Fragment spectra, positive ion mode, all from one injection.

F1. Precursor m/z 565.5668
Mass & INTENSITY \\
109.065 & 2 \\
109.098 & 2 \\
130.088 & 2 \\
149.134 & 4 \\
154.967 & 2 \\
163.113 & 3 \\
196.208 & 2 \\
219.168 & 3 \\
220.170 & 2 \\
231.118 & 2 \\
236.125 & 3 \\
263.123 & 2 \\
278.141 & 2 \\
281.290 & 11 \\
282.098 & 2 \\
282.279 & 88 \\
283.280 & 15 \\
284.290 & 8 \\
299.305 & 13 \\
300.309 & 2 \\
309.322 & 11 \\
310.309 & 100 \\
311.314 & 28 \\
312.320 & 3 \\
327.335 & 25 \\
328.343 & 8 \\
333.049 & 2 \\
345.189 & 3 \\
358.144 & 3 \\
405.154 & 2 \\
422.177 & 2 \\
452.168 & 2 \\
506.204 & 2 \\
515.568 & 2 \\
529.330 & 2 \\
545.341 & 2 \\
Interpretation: Tentatively N-[2-(hexadecanoylamino)ethyl]octadecanamide, CCCCCCCCCCCCCCCCCC(=O)NCCNC(=O)CCCCCCCCCCCCCCC or a related isomer (C36H72N2O2, [M+H]+). Likely class: Fatty Acyls. A better scan would help confirm this. (p = 0.69). It comes off at 9.7 min.
Possible structures for C36H72N2O2 [M+H]+ (probability): 0.69 N-[2-(hexadecanoylamino)ethyl]octadecanamide, CCCCCCCCCCCCCCCCCC(=O)NCCNC(=O)CCCCCCCCCCCCCCC; 0.31 something else
Fragment ions: 310.309 C20H40NO+; 299.305 C18H39N2O+; 282.279 C18H36NO+

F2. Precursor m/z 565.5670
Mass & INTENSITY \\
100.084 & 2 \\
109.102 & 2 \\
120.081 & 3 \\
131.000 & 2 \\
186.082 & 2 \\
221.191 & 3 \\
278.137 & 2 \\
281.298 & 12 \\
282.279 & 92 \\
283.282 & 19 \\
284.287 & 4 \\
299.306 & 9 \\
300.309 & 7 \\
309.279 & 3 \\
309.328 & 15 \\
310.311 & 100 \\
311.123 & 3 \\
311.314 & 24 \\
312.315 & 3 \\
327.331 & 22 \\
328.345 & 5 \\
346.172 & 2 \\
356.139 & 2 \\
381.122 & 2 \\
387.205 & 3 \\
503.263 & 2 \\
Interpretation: Tentatively N-[2-(hexadecanoylamino)ethyl]octadecanamide, CCCCCCCCCCCCCCCCCC(=O)NCCNC(=O)CCCCCCCCCCCCCCC or a related isomer (C36H72N2O2, [M+H]+). A better scan would help confirm this. (p = 0.65). It comes off at 9.7 min.
Possible structures for C36H72N2O2 [M+H]+ (probability): 0.65 N-[2-(hexadecanoylamino)ethyl]octadecanamide, CCCCCCCCCCCCCCCCCC(=O)NCCNC(=O)CCCCCCCCCCCCCCC; 0.35 something else
Fragment ions: 310.311 C20H40NO+; 299.306 C18H39N2O+; 282.279 C18H36NO+

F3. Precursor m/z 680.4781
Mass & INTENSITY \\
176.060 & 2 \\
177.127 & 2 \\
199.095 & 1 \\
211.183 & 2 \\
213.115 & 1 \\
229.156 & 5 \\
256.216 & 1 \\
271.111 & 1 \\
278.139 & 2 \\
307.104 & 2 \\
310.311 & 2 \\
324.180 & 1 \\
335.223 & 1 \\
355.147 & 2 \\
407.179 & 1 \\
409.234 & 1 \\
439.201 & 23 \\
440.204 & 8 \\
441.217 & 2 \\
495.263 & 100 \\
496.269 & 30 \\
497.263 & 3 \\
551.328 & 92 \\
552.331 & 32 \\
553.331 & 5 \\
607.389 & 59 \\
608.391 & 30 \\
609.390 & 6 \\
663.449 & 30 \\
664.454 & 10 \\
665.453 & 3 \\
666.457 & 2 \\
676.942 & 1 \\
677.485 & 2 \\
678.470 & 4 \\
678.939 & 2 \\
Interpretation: Best ion formula, uncertain: C42H67NO4P+. It comes off at 9.8 min.

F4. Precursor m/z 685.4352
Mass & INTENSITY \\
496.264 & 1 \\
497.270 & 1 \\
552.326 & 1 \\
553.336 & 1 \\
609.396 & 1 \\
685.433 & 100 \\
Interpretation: Best ion formula, uncertain: C42H63NaO4P+. This ion alone may not settle the call. It comes off at 9.8 min.

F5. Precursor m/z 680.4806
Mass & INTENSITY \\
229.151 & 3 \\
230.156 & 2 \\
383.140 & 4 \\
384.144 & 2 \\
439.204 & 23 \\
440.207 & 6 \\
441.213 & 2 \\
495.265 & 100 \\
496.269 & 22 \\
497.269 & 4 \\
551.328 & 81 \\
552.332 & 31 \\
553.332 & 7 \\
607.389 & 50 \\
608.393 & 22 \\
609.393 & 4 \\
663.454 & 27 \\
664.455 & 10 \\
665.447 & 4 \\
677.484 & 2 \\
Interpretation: Likely Tris(2,4-di-tert-butylphenyl)phosphate, CC(C)(C)c1ccc(OP(=O)(Oc2ccc(C(C)(C)C)cc2C(C)(C)C)Oc2ccc(C(C)(C)C)cc2C(C)(C)C)c(C(C)(C)C)c1 (C42H63O4P, [M+NH4]+). Likely class: Organic phosphoric acids and derivatives. (p = 0.80). It comes off at 9.8 min.
Possible structures for C42H63O4P [M+NH4]+ (probability): 0.80 Tris(2,4-di-tert-butylphenyl)phosphate, CC(C)(C)c1ccc(OP(=O)(Oc2ccc(C(C)(C)C)cc2C(C)(C)C)Oc2ccc(C(C)(C)C)cc2C(C)(C)C)c(C(C)(C)C)c1; 0.20 something else
Fragment ions: 663.454 C42H64O4P+; 607.389 C38H56O4P+; 551.328 C34H48O4P+; 495.265 C30H40O4P+; 439.204 C26H32O4P+; 383.140 C22H24O4P+

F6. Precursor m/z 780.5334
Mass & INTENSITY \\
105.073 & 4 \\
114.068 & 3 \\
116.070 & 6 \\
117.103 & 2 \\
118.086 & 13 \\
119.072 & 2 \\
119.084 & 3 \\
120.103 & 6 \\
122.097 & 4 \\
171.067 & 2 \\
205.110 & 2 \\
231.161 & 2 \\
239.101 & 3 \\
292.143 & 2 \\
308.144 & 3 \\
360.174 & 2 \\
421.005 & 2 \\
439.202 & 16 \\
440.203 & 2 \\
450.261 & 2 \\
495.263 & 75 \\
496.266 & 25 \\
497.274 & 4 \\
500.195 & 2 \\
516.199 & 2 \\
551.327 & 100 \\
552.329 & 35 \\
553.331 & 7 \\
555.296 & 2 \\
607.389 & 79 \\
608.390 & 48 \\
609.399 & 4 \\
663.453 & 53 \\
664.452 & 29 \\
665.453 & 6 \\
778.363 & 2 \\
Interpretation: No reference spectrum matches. No confident formula. Low-mass fragments fit 118.086 C5H12NO2+, 116.070 C5H10NO2+. It comes off at 9.8 min.

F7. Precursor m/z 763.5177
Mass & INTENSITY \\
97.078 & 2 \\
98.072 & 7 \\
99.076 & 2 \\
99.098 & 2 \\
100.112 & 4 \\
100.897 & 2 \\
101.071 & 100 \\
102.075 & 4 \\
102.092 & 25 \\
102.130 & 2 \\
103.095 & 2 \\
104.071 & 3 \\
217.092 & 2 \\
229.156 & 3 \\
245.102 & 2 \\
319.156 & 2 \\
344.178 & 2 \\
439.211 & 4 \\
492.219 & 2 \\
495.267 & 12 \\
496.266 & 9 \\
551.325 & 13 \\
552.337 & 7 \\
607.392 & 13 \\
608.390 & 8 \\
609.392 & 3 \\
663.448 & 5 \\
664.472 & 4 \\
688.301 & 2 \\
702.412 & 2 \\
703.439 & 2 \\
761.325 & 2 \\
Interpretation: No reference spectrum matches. No confident formula. Low-mass fragments fit 101.071 C4H9N2O+, 98.072 C4H8N3+. It comes off at 9.9 min.

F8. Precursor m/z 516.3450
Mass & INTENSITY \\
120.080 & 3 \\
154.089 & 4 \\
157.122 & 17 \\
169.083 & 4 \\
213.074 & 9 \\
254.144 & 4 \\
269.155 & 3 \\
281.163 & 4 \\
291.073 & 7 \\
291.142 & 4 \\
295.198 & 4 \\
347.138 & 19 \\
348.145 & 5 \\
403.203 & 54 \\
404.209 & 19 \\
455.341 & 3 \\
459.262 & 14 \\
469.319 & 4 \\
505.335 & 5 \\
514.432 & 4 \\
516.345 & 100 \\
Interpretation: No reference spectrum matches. No confident formula. Low-mass fragments fit 157.122 C9H17O2+, 120.080 C8H10N+. It comes off at 10.0 min.

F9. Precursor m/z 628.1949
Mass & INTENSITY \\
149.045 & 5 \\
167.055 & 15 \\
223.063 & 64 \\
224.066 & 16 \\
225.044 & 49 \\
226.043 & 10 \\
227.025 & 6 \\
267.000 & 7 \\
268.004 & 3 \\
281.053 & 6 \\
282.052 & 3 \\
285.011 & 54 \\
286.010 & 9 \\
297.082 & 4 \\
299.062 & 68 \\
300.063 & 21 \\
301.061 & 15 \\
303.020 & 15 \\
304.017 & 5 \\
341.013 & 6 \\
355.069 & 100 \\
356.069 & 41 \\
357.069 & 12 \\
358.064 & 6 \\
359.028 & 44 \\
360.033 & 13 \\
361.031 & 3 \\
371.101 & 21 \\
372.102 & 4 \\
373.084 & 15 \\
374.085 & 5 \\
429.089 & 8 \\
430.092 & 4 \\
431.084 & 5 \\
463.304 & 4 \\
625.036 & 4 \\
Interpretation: Reads as siloxane background ion. (p = 0.95). It comes off at 10.1 min.

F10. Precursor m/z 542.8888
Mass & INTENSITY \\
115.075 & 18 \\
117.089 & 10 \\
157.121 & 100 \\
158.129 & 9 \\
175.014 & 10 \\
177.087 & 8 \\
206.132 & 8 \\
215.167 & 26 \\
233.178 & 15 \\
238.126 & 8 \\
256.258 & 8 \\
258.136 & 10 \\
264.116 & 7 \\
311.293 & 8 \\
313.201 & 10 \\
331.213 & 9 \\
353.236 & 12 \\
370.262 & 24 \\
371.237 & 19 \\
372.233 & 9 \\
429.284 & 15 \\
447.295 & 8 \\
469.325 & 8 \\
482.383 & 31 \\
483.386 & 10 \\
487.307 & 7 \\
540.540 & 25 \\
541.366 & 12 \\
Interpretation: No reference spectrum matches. No confident formula. Low-mass fragments fit 158.129 C7H16N3O+, 115.075 C6H11O2+. It comes off at 10.2 min.

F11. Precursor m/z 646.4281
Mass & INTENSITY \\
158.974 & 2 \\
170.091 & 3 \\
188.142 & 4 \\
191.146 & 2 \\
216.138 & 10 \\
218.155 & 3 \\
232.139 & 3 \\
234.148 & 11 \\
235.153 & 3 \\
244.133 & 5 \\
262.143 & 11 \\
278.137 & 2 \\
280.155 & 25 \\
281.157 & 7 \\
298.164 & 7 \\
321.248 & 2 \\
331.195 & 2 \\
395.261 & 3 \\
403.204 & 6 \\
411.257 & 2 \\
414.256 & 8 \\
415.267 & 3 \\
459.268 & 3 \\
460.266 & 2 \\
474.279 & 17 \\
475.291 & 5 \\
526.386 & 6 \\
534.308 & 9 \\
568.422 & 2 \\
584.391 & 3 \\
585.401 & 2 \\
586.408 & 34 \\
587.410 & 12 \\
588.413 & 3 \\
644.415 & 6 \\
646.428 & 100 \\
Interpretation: Best ion formula, uncertain: C35H61NNaO8+. (p = 0.69). It comes off at 10.2 min.
Fragment ions: 646.428 C35H61NNaO8+ precursor; 586.408 C33H57NNaO6+; 584.391 C33H55NNaO6+; 568.422 C32H58NO7+; 526.386 C31H53NNaO4+; 475.291 C25H42NNaO6+•; 460.266 C24H39NNaO6+; 415.267 C20H40NaO7+; 298.164 C15H24NO5+; 280.155 C15H22NO4+; 262.143 C15H20NO3+; 244.133 C15H18NO2+; 234.148 C14H20NO2+; 216.138 C14H18NO+; 188.142 C13H18N+

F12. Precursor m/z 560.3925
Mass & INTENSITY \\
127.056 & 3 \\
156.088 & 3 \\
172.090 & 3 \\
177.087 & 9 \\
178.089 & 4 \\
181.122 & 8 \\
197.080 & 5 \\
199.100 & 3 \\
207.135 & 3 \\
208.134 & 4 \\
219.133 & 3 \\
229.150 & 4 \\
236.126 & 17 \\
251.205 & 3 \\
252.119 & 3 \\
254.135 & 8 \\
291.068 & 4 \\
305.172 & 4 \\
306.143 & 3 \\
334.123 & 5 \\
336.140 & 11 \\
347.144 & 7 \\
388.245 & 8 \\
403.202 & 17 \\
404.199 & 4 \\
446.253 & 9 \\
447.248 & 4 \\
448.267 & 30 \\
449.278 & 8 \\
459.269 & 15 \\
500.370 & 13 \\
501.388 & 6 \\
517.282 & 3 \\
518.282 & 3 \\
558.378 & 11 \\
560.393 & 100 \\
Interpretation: Best ion formula, uncertain: C31H55NNaO6+. A better scan would help confirm this. It comes off at 10.3 min.

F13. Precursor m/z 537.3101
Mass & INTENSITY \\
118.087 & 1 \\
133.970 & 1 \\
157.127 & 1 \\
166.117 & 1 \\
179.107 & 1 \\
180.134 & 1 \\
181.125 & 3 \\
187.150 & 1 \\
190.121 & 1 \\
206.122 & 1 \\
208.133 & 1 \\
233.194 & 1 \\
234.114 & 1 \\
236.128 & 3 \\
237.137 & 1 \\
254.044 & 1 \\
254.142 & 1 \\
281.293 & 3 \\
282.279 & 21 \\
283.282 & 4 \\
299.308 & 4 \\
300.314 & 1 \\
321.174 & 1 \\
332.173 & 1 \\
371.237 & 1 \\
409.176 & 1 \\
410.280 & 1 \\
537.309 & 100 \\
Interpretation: Best ion formula, uncertain: C31H47NaO4P+. This ion alone may not settle the call. It comes off at 10.3 min.

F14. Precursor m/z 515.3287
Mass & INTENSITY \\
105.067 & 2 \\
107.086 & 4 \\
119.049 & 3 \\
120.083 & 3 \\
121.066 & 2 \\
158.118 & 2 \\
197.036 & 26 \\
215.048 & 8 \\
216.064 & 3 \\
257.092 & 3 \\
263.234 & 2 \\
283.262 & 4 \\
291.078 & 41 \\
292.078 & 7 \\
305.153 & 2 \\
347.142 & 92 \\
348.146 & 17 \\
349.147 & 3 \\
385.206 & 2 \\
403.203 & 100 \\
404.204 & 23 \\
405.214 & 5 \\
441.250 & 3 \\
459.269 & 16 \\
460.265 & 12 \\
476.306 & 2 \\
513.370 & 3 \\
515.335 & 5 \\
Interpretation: Likely formula C31H47O4P ([M+H]+, ion C31H48O4P+). (p = 0.89). It comes off at 10.3 min.
Possible structures for C31H47O4P [M+H]+ (probability): 0.06 CC(=O)CP(=O)(Oc1ccc(C(C)(C)C)cc1C(C)(C)C)Oc1ccc(C(C)(C)C)cc1C(C)(C)C (in silico); 0.06 CC(C)(C)c1cc2c(c(C(C)(C)C)c1)OP(=O)(O)Oc1c(cc(C(C)(C)C)cc1C(C)(C)C)CCC2; 0.88 something else
Fragment ions: 403.203 C23H32O4P+; 291.078 C15H16O4P+; 197.036 C9H10O3P+; 107.086 C8H11+

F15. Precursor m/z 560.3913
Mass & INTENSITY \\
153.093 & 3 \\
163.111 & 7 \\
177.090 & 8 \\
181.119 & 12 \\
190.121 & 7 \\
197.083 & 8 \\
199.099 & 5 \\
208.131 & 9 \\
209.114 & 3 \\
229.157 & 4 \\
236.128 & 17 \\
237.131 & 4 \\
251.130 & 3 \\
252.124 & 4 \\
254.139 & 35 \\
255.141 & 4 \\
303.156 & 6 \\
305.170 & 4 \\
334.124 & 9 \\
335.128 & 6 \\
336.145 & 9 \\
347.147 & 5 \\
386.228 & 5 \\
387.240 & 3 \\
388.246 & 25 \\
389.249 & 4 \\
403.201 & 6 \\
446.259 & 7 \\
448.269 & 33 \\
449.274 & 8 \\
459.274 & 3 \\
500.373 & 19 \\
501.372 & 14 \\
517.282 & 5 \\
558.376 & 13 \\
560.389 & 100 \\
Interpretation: Likely formula C31H55NO6 ([M+Na]+, ion C31H55NNaO6+). (p = 0.80). It comes off at 10.3 min.
Fragment ions: 560.389 C31H55NNaO6+ precursor; 500.373 C31H50NO4+; 388.246 C21H35NNaO4+; 347.147 C17H24NaO6+; 303.156 C16H24NaO4+; 254.139 C13H20NO4+; 236.128 C13H18NO3+; 229.157 C14H22NaO+; 209.114 C10H18NaO3+; 208.131 C10H19NNaO2+; 199.099 C13H13NO+•; 197.083 C13H11NO+•; 190.121 C10H17NNaO+; 181.119 C9H18NaO2+; 177.090 C11H13O2+; 163.111 C11H15O+

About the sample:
Organism or sample type: Staphylococcus aureus
Instrument: maXis
Sample: extract: methanol-water (4:1); method: C18 reversed phase, maXis Q-TOF, ESI positive; treatment: monoculture; medium: BHI with XAD16; strain: JE2; material: culture XAD16 extract; setting: anaerobic
Dataset: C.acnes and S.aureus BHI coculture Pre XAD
